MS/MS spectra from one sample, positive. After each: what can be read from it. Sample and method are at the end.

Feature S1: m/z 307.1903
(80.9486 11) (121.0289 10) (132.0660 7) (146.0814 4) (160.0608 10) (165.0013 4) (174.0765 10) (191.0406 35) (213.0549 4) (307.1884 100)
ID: Unassigned. Retention 0.3 min.

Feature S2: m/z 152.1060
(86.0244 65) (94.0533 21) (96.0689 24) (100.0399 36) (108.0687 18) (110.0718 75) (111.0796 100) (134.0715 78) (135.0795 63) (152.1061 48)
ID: Neutral losses: NH3 to 135.0795. Small ions: 110.0718 C5H8N3+. Commonly read as 110.0718 (histidine immonium), though other structures fit. Retention 0.2 min.

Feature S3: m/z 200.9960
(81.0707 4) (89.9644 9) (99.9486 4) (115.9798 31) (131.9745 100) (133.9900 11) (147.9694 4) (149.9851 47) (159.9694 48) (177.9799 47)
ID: Reads as inorganic or metal-containing ion. Retention 0.6 min.

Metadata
Organism: Mus musculus
Mass spectrometer: Q Exactive
Study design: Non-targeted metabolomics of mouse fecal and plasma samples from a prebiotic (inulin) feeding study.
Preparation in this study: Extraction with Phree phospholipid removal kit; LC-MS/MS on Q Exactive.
Material: plasma
Treatment: inulin prebiotic
Extract: Phree phospholipid removal kit
Data set: Plasma and Fecal Samples
Repository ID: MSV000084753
